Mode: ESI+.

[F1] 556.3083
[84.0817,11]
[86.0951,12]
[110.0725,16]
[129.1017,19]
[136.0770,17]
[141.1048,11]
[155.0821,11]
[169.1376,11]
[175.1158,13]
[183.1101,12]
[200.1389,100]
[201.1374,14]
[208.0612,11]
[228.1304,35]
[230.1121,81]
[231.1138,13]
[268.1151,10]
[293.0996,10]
Ion C24H42N7O8+, likely [M+H]+ of C24H41N7O8; structure open. A better scan would help confirm this. Retention 3.0 min.
Candidates for C24H41N7O8 [M+H]+, with the chance of each: CCC(C)C(NC(=O)C(N)CC(N)=O)C(=O)NC(C(=O)N1CCCC1C(=O)NC(CC(N)=O)C(=O)O)C(C)C (in silico) (13%) | CC(C)CC(NC(=O)C(N)CC(N)=O)C(=O)NC(C(=O)N1CCCC1C(=O)NC(CC(N)=O)C(=O)O)C(C)C (in silico) (4%) | CC(NC(=O)CN)C(=O)NC(C(=O)NC(C(=O)N1CCCC1C(=O)NC(CC(N)=O)C(=O)O)C(C)C)C(C)C (4%) | something else (79%)

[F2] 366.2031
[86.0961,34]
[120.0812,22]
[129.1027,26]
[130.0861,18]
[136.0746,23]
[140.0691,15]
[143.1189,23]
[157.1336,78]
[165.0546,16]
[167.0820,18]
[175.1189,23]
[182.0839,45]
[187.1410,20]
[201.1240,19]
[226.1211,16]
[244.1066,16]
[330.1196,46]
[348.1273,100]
Small ions: 157.1336 C8H17N2O+, 129.1027 C6H13N2O+, 120.0812 C8H10N+, 86.0961 C5H12N+. Possible markers: 120.0812 (phenylalanine immonium), 86.0961 (leucine or isoleucine immonium). Retention 3.0 min.

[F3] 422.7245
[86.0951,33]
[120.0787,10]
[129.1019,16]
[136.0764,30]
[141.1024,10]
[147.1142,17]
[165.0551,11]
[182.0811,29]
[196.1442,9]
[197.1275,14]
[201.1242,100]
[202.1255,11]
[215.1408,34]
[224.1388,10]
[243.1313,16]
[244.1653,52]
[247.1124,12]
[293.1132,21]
Small ions: 141.1024 C7H13N2O+, 136.0764 C8H10NO+. Possible markers: 136.0764 (tyrosine immonium). Retention 3.1 min.

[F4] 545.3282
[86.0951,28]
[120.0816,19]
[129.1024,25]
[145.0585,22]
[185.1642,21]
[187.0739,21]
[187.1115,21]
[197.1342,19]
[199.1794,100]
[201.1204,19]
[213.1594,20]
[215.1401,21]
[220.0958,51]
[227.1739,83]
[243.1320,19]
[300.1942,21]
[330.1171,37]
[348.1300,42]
Small ions: 129.1024 C6H13N2O+. Retention 3.1 min.

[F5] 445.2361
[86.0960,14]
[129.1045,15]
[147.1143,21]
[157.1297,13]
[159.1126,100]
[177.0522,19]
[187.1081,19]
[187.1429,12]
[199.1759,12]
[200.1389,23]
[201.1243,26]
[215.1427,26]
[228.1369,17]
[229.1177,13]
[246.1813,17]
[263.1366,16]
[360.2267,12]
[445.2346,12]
Small ions: 86.0960 C5H12N+. Retention 3.1 min.

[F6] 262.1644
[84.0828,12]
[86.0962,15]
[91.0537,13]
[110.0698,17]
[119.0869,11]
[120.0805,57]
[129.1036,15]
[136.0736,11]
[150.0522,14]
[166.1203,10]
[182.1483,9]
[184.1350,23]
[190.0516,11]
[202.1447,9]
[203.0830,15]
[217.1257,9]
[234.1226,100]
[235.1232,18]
Tentative composition C12H24NO5+. This spectrum alone may not be enough to confirm it. Much of the strong signal is not assigned to this ion. Retention 3.1 min.

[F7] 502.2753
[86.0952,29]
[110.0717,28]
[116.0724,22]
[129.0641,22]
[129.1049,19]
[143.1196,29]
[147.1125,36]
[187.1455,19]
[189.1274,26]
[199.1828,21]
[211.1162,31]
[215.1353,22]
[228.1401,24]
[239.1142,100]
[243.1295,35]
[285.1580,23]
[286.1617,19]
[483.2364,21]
Small ions: 147.1125 C6H15N2O2+. Retention 3.1 min.

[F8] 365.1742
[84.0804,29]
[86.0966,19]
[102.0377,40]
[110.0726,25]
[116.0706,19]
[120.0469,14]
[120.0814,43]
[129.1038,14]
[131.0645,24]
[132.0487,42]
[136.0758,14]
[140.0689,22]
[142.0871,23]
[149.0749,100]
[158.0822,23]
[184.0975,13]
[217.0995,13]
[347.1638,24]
Precursor loses H2O to 347.1638. Small ions: 136.0758 C8H10NO+, 120.0814 C8H10N+, 116.0706 C5H10NO2+, 86.0966 C5H12N+, 84.0804 C5H10N+. Possible markers: 120.0814 (phenylalanine immonium), 86.0966 (leucine or isoleucine immonium), 84.0804 (lysine or pipecolate immonium). Retention 3.1 min.

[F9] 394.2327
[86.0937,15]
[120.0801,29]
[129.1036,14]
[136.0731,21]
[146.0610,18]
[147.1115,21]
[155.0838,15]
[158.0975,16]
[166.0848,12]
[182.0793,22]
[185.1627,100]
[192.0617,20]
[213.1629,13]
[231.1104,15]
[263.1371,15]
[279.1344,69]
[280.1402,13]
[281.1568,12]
Tentative composition C20H32N3O5+. Retention 3.2 min.

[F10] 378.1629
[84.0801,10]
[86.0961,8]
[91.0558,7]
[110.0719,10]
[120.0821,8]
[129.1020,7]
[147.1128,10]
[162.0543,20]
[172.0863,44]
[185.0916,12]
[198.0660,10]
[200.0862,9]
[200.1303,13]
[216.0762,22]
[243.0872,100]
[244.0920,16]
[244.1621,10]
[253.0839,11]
Small ions: 172.0863 C10H10N3+, 147.1128 C6H15N2O2+, 86.0961 C5H12N+, 84.0801 C5H10N+. Retention 3.2 min.

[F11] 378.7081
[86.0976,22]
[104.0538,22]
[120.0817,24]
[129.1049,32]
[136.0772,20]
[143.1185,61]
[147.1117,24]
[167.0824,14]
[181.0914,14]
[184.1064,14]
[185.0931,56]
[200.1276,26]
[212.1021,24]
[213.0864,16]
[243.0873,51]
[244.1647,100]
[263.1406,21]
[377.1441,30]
Small ions: 143.1185 C7H15N2O+. Retention 3.2 min.

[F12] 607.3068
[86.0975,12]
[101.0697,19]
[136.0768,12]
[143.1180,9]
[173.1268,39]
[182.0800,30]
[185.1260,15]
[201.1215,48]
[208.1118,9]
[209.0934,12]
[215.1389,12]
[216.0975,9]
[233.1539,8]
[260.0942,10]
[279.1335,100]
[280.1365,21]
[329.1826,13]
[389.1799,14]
Tentative composition C28H43N6O9+. Retention 3.2 min.
Candidates for C28H42N6O9 [M+H]+, with the chance of each: CC(C)CC(NC(=O)C(N)CO)C(=O)NC(CCC(N)=O)C(=O)N1CCCC1C(=O)NC(Cc1ccc(O)cc1)C(=O)O (in silico) (10%) | something else (90%)

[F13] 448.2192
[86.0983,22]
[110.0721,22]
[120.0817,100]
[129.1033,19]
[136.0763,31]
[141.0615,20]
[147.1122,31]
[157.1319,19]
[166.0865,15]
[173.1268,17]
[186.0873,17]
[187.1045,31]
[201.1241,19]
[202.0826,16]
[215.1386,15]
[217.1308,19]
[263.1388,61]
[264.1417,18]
Small ions: 147.1122 C6H15N2O2+, 136.0763 C8H10NO+. Possible markers: 136.0763 (tyrosine immonium). Retention 3.2 min.

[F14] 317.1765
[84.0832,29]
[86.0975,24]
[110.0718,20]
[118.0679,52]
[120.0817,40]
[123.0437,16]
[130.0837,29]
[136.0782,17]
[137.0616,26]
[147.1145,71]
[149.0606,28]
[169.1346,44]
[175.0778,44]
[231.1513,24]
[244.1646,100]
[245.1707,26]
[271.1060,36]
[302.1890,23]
No confident match or formula. Retention 3.3 min.

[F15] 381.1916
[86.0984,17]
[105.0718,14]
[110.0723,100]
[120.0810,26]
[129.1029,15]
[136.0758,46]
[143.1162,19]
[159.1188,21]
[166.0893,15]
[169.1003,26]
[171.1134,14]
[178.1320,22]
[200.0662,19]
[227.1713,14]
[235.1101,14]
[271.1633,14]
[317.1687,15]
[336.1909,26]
Small ions: 169.1003 C13H13+, 136.0758 C8H10NO+, 129.1029 C6H13N2O+, 120.0810 C8H10N+. Possible markers: 136.0758 (tyrosine immonium), 120.0810 (phenylalanine immonium). Retention 3.3 min.

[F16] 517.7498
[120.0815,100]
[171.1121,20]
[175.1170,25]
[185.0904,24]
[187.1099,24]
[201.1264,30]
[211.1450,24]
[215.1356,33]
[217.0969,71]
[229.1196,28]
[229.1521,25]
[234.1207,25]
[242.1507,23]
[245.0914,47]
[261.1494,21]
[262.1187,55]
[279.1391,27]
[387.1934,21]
Small ions: 120.0815 C8H10N+. Possible markers: 120.0815 (phenylalanine immonium). Retention 3.3 min.

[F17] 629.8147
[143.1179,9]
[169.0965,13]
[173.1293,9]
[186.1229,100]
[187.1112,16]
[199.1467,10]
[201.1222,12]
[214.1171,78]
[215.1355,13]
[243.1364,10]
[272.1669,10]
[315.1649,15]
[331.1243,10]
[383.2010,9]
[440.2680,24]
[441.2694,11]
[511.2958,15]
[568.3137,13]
Small ions: 143.1179 C7H15N2O+. Retention 3.3 min.

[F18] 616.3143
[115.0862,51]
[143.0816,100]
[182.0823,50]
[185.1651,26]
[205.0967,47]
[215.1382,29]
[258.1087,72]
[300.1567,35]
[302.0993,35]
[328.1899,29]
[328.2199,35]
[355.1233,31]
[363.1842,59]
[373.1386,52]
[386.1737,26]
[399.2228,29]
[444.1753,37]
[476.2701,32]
Small ions: 143.0816 C6H11N2O2+, 115.0862 C5H11N2O+. Retention 3.3 min.

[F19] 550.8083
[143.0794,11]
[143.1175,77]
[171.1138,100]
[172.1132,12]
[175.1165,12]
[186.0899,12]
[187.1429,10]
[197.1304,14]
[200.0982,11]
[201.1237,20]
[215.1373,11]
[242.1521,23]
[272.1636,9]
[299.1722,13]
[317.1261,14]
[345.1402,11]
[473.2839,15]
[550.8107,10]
Not annotated. Retention 3.4 min.

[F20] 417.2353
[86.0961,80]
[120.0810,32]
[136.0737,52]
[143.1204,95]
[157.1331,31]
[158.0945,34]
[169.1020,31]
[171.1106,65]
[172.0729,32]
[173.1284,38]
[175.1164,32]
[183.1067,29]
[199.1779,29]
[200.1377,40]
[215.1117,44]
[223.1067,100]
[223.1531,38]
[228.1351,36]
Small ions: 173.1284 C8H17N2O2+, 169.1020 C13H13+, 120.0810 C8H10N+, 86.0961 C5H12N+. Possible markers: 120.0810 (phenylalanine immonium), 86.0961 (leucine or isoleucine immonium). Retention 3.5 min.

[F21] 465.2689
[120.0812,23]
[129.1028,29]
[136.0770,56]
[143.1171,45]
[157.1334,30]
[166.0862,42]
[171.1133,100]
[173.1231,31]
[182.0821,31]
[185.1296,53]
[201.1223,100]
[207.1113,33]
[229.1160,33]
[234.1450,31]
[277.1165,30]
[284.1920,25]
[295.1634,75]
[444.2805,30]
Small ions: 129.1028 C6H13N2O+, 120.0812 C8H10N+. Possible markers: 120.0812 (phenylalanine immonium). Retention 3.5 min.

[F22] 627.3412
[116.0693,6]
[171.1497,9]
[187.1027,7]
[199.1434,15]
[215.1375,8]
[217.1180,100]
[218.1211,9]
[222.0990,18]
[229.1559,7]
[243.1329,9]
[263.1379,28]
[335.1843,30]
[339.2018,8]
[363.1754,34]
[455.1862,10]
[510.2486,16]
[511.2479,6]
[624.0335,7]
Small ions: 171.1497 C9H19N2O+. Retention 3.6 min.

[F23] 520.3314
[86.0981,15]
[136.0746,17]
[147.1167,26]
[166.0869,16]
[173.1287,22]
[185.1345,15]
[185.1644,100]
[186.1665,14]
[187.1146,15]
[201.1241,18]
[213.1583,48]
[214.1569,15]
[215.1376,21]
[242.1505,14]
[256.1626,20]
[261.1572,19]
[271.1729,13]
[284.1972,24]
Small ions: 166.0869 C9H12NO2+, 147.1167 C11H15+. Retention 3.7 min.

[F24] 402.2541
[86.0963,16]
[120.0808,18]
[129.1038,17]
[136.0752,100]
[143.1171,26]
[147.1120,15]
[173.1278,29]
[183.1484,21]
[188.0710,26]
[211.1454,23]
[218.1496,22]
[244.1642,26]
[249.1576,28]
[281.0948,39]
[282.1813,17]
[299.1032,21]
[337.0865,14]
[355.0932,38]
Small ions: 147.1120 C6H15N2O2+, 120.0808 C8H10N+, 86.0963 C5H12N+. Possible markers: 120.0808 (phenylalanine immonium), 86.0963 (leucine or isoleucine immonium). Retention 3.7 min.

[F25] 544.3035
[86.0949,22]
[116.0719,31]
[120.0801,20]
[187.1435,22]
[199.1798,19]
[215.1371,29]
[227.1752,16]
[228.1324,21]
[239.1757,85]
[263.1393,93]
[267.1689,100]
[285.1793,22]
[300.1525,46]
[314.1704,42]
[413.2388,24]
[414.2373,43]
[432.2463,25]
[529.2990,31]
Small ions: 120.0801 C8H10N+. Possible markers: 120.0801 (phenylalanine immonium). Retention 3.8 min.

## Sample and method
Organism: Mus musculus
Mass spectrometer: maXis
Preparation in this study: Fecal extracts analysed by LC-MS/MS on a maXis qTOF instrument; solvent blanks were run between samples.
Study design: Mouse fecal samples were collected longitudinally before and after antibiotic treatment, with mice gavaged with different bile acids. The design follows each mouse over time: pre-antibiotic, during treatment, and recovery.
Material: feces
Treatment: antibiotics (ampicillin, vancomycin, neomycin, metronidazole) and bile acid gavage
Time: before antibiotics
Method: maXis qTOF, LC-MS/MS
Data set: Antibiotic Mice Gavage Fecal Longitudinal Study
